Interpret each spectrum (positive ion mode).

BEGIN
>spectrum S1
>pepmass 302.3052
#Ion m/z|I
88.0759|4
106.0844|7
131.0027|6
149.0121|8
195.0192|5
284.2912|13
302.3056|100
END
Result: Ion C18H40NO2+, likely [M+H]+ of C18H39NO2; structure open. RT 6.5 min.

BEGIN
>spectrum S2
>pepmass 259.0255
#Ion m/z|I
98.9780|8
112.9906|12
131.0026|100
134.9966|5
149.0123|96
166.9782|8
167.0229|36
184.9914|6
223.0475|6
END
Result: Likely metal adduct ion. RT 6.6 min.

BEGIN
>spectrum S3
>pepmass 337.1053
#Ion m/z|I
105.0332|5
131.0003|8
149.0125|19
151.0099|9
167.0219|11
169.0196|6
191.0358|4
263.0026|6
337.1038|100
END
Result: Tentative composition C18H18NaO5+. This scan alone may not settle the call. RT 6.7 min.

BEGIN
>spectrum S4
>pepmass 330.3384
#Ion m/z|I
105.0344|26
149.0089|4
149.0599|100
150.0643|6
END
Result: Ion formula C20H44NO2+; adduct and structure open. RT 7.1 min.

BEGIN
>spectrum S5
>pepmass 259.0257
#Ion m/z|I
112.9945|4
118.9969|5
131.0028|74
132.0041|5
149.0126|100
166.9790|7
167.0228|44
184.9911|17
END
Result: Likely metal adduct ion. RT 7.2 min.

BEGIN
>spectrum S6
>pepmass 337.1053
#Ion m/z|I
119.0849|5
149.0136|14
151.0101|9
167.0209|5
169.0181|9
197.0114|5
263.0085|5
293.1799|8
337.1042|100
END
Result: Ion formula C18H18NaO5+; adduct and structure open. This ion alone may not settle the call. RT 7.2 min.

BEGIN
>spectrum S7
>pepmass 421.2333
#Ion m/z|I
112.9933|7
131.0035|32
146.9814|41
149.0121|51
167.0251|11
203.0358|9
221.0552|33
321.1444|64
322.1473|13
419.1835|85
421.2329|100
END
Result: Fragments: 321.1444 C12H27NaO6P+, 221.0552 C6H15NaO5P+, 146.9814 C2H5NaO4P+. Tri(butoxyethyl)phosphate, CCCCOCCOP(=O)(OCCOCCCC)OCCOCCCC; C18H39O7P, [M+Na]+. No standard was run. Likely class: Organic phosphoric acids and derivatives. RT 7.3 min.
Possible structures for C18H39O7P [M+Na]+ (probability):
Tri(butoxyethyl)phosphate, CCCCOCCOP(=O)(OCCOCCCC)OCCOCCCC, p=0.91
other, p=0.09

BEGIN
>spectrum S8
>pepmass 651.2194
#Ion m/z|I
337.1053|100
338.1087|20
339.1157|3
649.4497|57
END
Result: Tentative composition C36H36NaO10+. RT 7.7 min.

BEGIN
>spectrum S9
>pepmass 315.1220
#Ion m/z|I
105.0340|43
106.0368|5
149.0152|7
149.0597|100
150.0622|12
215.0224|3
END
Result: Likely Diethylene glycol dibenzoate, O=C(OCCOCCOC(=O)c1ccccc1)c1ccccc1 (C18H18O5, [M+H]+). RT 7.9 min.
Possible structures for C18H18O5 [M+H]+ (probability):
Diethylene glycol dibenzoate, O=C(OCCOCCOC(=O)c1ccccc1)c1ccccc1, p=0.84
other, p=0.16

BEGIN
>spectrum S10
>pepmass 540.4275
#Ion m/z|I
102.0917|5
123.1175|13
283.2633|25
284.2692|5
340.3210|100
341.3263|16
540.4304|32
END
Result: Fragment formulas: 340.3210 C21H42NO2+, 283.2633 C18H35O2+. Ion C31H58NO6+, likely [M+H]+ of C31H57NO6; structure open. Likely class: Fatty Acyls. RT 8.0 min.
Possible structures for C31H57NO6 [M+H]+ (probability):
CCCCCCCCCCCCCCCC(=O)OCCN1C(C)(C)CC(OC(=O)CCC(=O)O)CC1(C)C (in silico), p=0.23
other, p=0.77

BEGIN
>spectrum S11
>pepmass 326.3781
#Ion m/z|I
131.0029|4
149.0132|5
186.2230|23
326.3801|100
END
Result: Likely Didecyl-dimethylammonium, CCCCCCCCCC[N+](C)(C)CCCCCCCCCC or a close isomer (C22H48N, [M]+). Likely class: Organonitrogen compounds. RT 8.0 min.
Possible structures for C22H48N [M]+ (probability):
Didecyl-dimethylammonium, CCCCCCCCCC[N+](C)(C)CCCCCCCCCC, p=0.71
other, p=0.29

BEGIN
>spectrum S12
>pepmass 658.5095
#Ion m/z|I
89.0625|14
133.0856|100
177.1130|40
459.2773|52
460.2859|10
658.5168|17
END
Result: Tentative composition C33H72NO11+. RT 8.1 min.
Possible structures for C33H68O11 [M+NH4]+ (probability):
C13-Alcohol-10-ethoxylate, CCCCCCCCCCCCCOCCOCCOCCOCCOCCOCCOCCOCCOCCOCCO, p=0.19
CCCCCCCCCCCC(C)OCCOCCOCCOCCOCCOCCOCCOCCOCCOCCO, p=0.06
other, p=0.75

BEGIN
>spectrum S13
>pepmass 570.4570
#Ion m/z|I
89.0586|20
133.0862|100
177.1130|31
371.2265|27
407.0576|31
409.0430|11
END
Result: Ion C29H64NO9+, likely [M+NH4]+ of C29H60O9; structure open. Likely class: Organooxygen compounds. RT 8.1 min.
Possible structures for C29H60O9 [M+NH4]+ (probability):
CCCCCCCCCCCC(C)OCCOCCOCCOCCOCCOCCOCCOCCO, p=0.27
CCCCCCCCCCCCCOCCOCCOCCOCCOCCOCCOCCOCCO, p=0.18
other, p=0.55

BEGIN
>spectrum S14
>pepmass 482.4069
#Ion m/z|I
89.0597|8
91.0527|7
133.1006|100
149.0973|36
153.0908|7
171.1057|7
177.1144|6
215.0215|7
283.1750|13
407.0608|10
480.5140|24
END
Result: Fragment formulas: 283.1750 C12H27O7+, 153.0908 C9H13O2+, 149.0973 C10H13O+, 133.1006 C10H13+. Tentative composition C25H56NO7+. RT 8.2 min.
Possible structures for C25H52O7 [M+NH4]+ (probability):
CCCCCCCCCCCCCOCCOCCOCCOCCOCCOCCO, p=0.25
CCCCCCCCCCCC(C)OCCOCCOCCOCCOCCOCCO (in silico), p=0.05
other, p=0.70

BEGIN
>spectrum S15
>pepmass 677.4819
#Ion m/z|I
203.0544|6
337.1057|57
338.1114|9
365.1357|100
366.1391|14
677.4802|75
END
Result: Tentative composition C34H70NaO11+. This ion alone may not settle the call. RT 8.4 min.

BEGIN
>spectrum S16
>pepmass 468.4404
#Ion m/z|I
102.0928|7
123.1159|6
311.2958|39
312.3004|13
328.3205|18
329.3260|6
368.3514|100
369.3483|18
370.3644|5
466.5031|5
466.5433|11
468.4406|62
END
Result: Tentatively CCCCCCCCCCCCCCCCCC(=O)OCCN1C(C)(C)CC(O)CC1(C)C or a related isomer (C29H57NO3, [M+H]+). Likely class: Fatty Acyls. RT 8.5 min.
Possible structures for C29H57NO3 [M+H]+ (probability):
CCCCCCCCCCCCCCCCCC(=O)OCCN1C(C)(C)CC(O)CC1(C)C, p=0.62
other, p=0.38

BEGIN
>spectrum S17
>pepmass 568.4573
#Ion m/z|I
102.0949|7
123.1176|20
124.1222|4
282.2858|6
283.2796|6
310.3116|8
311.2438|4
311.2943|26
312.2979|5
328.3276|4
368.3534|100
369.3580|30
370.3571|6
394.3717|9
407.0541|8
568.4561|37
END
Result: Ion C33H62NO6+, likely [M+H]+ of C33H61NO6; structure open. This scan alone may not settle the call. RT 8.6 min.
Possible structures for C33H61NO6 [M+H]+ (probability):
CCCCCCCCCCCCCCCCCC(=O)OCCN1C(C)(C)CC(OC(=O)CCC(=O)O)CC1(C)C (in silico), p=0.18
other, p=0.82

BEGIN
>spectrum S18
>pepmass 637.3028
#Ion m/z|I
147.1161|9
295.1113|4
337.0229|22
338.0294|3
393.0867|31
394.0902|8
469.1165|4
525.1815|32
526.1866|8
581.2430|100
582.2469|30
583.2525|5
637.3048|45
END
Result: Tentative composition C33H51O8P2+. RT 8.8 min.
Possible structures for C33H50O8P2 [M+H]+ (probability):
CC(C)(C)c1ccc(OP2(=O)OCC3(CO2)COP(=O)(Oc2ccc(C(C)(C)C)cc2C(C)(C)C)OC3)c(C(C)(C)C)c1, p=0.47
other, p=0.53

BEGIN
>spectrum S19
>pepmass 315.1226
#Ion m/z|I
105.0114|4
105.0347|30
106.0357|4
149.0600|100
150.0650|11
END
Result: Peaks explained: 149.0600 C9H9O2+, 105.0347 C7H5O+. Likely Diethylene glycol dibenzoate, O=C(OCCOCCOC(=O)c1ccccc1)c1ccccc1 (C18H18O5, [M+H]+). RT 9.0 min.
Possible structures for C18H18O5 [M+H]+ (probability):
Diethylene glycol dibenzoate, O=C(OCCOCCOC(=O)c1ccccc1)c1ccccc1, p=0.84
other, p=0.16

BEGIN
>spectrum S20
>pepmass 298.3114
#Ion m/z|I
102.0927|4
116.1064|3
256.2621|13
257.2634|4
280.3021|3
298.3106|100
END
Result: Fragments: 256.2621 C16H34NO+, 102.0927 C5H12NO+. Tentatively N-ethylheptadecanamide, CCCCCCCCCCCCCCCCC(=O)NCC or a related isomer (C19H39NO, [M+H]+). Likely class: Fatty Acyls. RT 9.3 min.

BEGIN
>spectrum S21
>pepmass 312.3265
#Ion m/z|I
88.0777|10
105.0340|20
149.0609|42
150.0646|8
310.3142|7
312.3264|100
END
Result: Ion formula C20H42NO+; adduct and structure open. This scan alone may not settle the call. RT 9.4 min.

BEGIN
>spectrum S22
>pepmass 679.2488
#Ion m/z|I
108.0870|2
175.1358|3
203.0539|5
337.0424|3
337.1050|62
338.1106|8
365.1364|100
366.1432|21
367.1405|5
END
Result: No confident match or formula. RT 9.5 min.

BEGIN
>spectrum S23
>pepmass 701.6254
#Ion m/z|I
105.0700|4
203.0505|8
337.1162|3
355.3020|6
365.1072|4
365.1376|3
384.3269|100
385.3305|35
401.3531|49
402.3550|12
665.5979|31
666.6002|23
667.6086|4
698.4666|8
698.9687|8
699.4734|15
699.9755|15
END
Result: Main product ions: 665.5979 C44H77N2O2+, 401.3531 C26H45N2O+, 384.3269 C26H42NO+, 355.3020 C25H39O+. Tentative composition C44H81N2O4+. Likely class: Fatty Acyls. RT 9.6 min.
Possible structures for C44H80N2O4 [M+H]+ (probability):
CCCCCCC(O)CCCCCCCCCCC(=O)NCc1cccc(CNC(=O)CCCCCCCCCCC(O)CCCCCC)c1, p=0.28
CCCCCCC(O)CCCCCCCCCCC(=O)NCc1ccc(CNC(=O)CCCCCCCCCCC(O)CCCCCC)cc1, p=0.17
CCCCCCCC(O)CCCCCCCCCC(=O)NCc1cccc(CNC(=O)CCCCCCCCCC(O)CCCCCCC)c1, p=0.03
other, p=0.52

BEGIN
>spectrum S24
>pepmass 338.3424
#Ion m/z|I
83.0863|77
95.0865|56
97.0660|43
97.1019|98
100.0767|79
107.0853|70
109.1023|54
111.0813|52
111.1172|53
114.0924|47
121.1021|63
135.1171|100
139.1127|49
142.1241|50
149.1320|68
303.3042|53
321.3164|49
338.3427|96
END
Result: Ion C22H44NO+, likely [M+H]+ of C22H43NO; structure open. Likely class: Fatty Acyls. RT 9.8 min.

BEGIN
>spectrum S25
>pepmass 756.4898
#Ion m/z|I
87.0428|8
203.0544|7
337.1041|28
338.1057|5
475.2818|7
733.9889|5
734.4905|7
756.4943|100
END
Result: Tentative composition C40H70NO12+. This scan alone may not settle the call. RT 10.3 min.

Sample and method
Source given for the study: food fermentation metagenome
Instrument: maXis
Preparation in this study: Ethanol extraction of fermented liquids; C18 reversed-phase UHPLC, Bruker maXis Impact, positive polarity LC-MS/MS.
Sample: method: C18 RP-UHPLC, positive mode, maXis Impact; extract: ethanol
Study: GFOP - Food - Plate3 fermentedLQ
